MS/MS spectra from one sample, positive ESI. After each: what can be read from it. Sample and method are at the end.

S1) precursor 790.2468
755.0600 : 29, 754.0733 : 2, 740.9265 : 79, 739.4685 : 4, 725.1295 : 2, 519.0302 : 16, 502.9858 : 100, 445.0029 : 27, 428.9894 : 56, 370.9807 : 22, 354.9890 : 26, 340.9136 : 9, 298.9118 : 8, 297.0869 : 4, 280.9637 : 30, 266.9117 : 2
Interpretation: Likely siloxane background ion. This scan alone may not settle the call. Estimated probability 0.93. RT = 17.0 min

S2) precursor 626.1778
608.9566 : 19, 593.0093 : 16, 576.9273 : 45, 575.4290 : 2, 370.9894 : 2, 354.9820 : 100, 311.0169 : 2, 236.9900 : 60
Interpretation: Likely siloxane background ion. This scan alone may not settle the call. Estimated probability 0.93. RT = 17.6 min

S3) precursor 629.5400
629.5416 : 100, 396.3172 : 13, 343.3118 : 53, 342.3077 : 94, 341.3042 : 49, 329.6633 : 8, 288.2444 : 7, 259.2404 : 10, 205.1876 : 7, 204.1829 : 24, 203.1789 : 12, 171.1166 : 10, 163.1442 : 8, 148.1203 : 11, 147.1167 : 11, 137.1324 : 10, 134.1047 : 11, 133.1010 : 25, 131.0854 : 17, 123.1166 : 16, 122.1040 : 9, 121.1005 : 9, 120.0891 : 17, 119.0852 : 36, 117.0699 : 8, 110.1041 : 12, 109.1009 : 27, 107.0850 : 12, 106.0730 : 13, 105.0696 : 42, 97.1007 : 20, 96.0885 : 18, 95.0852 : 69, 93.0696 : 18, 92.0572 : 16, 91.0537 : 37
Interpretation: Best ion formula, uncertain: C41H71O4+. Likely class: Glycerolipids. The selected precursor is its M+2 isotope peak. Estimated probability 0.87. RT = 17.0 min

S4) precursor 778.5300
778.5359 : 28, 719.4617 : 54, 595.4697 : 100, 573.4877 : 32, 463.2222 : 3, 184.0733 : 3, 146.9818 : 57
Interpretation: Best ion formula, uncertain: C42H78NNaO8P+. Likely class: Glycerophospholipids. Estimated probability 0.51. RT = 17.5 min.
Fragment ions: 146.9818 = C2H5NaO4P+ | 573.4877 = C37H65O4+ | 719.4617 = C39H69NaO8P+ (loss of C3H9N) | 778.5359 = C42H78NNaO8P+ (precursor)

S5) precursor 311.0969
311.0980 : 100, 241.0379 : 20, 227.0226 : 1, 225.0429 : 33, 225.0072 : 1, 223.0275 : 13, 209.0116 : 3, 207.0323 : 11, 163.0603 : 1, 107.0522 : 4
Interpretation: Likely siloxane background ion. Estimated probability 0.95. RT = 16.5 min

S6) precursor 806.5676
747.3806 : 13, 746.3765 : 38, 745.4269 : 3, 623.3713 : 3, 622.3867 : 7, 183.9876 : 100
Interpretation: Composition C46H81NO8P+; not identified further. This scan alone may not settle the call. RT = 17.7 min

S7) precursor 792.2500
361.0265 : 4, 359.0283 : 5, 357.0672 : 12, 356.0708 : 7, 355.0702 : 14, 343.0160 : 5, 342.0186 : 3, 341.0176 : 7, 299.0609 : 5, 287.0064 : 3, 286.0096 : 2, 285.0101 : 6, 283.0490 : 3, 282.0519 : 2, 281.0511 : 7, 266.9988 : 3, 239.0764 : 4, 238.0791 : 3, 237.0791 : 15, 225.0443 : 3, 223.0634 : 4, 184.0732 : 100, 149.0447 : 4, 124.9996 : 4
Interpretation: Likely siloxane background ion. This scan alone may not settle the call. Estimated probability 0.93. RT = 17.0 min

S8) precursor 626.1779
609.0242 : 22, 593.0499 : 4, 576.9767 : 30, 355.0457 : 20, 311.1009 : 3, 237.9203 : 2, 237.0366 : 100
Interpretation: Likely siloxane background ion. This scan alone may not settle the call. Estimated probability 0.93. RT = 17.3 min

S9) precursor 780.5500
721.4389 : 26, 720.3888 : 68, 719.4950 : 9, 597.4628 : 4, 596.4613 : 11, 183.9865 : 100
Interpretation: Best ion formula, uncertain: C44H79NO8P+. This scan alone may not settle the call. RT = 17.5 min

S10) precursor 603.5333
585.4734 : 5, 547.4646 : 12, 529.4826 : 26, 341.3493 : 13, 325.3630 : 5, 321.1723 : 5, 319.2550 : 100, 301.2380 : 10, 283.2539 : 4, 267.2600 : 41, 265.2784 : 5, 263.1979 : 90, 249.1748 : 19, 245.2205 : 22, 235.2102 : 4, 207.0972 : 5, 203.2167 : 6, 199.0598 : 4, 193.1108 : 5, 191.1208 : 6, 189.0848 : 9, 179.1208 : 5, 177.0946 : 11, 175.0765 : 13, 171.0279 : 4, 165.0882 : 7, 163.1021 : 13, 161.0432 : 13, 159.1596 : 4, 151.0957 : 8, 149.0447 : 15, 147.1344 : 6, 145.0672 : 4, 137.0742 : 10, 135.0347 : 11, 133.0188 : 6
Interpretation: Best ion formula, uncertain: C39H71O4+. This scan alone may not settle the call. Much of the strong signal is not assigned to this ion. RT = 17.2 min

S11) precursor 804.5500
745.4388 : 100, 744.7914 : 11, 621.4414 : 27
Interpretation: Composition C44H80NNaO8P+; not identified further. This scan alone may not settle the call. Much of the strong signal is not assigned to this ion. RT = 17.5 min

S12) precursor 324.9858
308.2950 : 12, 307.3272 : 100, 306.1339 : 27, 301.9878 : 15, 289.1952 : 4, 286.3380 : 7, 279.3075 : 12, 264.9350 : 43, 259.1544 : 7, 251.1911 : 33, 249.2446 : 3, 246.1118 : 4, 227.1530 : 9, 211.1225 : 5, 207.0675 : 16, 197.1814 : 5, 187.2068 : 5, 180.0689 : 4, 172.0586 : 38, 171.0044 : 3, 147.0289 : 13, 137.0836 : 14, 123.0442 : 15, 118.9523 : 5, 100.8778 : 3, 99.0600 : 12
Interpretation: By mass alone: 147.0289 C5H7O5+, 123.0442 C7H7O2+. Formula: undetermined. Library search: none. RT = 16.3 min

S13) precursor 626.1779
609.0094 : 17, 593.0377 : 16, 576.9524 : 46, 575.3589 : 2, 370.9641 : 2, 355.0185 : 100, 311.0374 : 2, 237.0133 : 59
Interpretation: Likely siloxane background ion. This scan alone may not settle the call. Estimated probability 0.93. RT = 17.8 min

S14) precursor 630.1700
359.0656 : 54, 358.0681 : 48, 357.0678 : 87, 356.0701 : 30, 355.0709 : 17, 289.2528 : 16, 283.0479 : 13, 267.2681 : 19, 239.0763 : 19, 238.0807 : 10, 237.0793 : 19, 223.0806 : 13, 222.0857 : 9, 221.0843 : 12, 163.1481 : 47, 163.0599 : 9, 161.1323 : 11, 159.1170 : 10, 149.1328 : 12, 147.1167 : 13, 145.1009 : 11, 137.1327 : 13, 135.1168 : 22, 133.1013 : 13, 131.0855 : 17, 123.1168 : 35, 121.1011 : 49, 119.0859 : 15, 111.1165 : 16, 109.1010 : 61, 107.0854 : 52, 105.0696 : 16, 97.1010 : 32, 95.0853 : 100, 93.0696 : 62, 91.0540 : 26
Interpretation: By mass alone: 163.1481 C12H19+, 161.1323 C12H17+, 159.1170 C12H15+, 149.1328 C11H17+, 147.1167 C11H15+, 145.1009 C11H13+, 137.1327 C10H17+, 135.1168 C10H15+, 133.1013 C10H13+, 131.0855 C10H11+, 123.1168 C9H15+, 121.1011 C9H13+, 119.0859 C9H11+, 111.1165 C8H15+, 109.1010 C8H13+, 107.0854 C8H11+, 105.0696 C8H9+, 97.1010 C7H13+, 95.0853 C7H11+, 93.0696 C7H9+, 91.0540 C7H7+. Possible markers: 91.0540 (benzyl or tropylium). Tentative formulas, best first: C23H38NO15P2+ (100% of fragment height). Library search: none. RT = 17.7 min

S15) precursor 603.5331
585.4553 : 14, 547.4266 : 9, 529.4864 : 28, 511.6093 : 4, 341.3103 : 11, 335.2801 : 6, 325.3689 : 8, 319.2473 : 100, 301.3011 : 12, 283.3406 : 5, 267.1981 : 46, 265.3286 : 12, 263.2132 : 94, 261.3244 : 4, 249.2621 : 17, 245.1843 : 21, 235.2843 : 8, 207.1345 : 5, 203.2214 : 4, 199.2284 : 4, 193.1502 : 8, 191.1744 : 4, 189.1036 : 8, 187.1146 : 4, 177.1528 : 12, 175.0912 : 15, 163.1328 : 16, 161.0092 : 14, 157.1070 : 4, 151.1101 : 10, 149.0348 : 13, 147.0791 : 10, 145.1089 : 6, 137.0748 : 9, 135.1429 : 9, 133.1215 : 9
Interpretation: Best ion formula, uncertain: C39H71O4+. Much of the strong signal is not assigned to this ion. RT = 17.3 min

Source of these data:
Sample origin: Homo sapiens
Mass spectrometer: LTQ Velos ETD
Run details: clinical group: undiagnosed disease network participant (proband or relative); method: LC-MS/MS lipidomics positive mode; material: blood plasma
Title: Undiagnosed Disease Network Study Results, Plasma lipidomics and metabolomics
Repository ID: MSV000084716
